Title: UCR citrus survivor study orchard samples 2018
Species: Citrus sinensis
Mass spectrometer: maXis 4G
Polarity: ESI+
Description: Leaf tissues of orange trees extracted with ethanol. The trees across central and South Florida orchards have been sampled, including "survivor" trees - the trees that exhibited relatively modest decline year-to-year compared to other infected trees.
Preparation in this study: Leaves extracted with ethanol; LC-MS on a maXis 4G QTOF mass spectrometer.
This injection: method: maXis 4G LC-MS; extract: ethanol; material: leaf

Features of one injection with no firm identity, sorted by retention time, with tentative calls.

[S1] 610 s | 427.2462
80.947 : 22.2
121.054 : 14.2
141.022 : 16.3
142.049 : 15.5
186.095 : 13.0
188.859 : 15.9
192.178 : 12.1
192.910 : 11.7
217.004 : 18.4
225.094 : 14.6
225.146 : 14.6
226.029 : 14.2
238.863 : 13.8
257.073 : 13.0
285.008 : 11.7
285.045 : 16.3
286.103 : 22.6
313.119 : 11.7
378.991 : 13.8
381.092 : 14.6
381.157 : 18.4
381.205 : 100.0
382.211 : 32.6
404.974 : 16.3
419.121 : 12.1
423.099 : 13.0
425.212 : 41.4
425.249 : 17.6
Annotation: Ion formula probably C24H36NaO5+. Some main peaks are unassigned, so the spectrum may be mixed.

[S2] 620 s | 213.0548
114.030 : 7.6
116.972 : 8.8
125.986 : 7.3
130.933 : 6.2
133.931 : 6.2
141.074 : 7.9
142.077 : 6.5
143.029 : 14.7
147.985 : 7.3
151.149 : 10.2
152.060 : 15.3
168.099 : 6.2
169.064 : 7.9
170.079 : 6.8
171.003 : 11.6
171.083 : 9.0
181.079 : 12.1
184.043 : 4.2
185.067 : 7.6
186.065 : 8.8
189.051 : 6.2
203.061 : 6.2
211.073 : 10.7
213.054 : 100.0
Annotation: Ion formula probably C13H9O3+. This scan alone may not settle the call.

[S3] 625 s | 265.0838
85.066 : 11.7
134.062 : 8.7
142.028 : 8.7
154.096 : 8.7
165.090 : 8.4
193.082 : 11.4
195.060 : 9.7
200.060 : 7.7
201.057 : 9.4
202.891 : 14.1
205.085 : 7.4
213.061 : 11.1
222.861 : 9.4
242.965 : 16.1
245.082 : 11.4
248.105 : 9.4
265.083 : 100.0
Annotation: Ion formula C15H14NaO3+; adduct and structure open. This ion alone may not settle the call.

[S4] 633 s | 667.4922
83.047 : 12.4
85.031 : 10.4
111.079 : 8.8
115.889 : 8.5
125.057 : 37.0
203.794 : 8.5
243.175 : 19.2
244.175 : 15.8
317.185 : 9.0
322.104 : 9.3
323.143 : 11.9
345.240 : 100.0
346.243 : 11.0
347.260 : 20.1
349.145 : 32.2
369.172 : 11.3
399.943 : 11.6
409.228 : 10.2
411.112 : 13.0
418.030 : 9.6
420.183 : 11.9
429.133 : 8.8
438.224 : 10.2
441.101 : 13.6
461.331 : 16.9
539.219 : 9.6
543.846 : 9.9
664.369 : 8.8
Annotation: Ion formula probably C40H68NaO6+.

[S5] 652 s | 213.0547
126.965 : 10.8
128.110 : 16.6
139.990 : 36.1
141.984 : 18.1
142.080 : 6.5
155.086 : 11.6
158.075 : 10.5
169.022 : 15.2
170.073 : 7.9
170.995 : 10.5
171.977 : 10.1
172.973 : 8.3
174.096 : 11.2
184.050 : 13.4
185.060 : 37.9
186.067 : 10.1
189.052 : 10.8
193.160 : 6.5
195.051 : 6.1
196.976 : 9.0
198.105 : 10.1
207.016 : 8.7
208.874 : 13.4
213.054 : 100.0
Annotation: Ion formula probably C13H9O3+.

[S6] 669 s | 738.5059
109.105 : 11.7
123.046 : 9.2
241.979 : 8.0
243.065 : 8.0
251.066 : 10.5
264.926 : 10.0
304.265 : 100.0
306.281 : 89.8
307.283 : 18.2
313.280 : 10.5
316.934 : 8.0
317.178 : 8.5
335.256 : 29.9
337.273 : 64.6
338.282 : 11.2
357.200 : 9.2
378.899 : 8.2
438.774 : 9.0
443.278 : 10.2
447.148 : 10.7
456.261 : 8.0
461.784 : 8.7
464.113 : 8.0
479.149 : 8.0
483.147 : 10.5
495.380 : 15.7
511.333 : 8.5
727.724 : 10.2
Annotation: Ion formula probably C41H73NO8P+.
Peak assignments: 495.380 = C26H56O6P+; 338.282 = C17H41NO3P+; 337.273 = C21H37O3+; 306.281 = C20H36NO+; 304.265 = C20H34NO+; 243.065 = C14H11O4+

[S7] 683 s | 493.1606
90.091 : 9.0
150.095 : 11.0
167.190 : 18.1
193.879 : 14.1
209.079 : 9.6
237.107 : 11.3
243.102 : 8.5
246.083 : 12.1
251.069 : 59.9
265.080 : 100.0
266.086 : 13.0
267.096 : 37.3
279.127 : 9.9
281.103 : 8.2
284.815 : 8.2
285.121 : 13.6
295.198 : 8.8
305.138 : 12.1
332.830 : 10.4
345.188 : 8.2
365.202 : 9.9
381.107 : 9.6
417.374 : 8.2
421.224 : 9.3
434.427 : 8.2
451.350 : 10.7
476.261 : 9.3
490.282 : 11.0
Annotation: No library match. No formula scored well. By mass alone: 90.091 C4H12NO+.

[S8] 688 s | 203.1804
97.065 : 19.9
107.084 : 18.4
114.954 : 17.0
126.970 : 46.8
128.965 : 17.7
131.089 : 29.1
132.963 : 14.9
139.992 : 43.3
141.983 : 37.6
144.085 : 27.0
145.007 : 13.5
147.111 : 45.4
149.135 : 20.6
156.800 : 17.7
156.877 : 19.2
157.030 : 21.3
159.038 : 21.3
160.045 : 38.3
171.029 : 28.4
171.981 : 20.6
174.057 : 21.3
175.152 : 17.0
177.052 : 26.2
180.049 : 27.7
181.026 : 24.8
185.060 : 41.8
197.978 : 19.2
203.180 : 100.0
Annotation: Ion formula probably C15H23+. This scan alone may not settle the call. Some main peaks are unassigned, so the spectrum may be mixed.
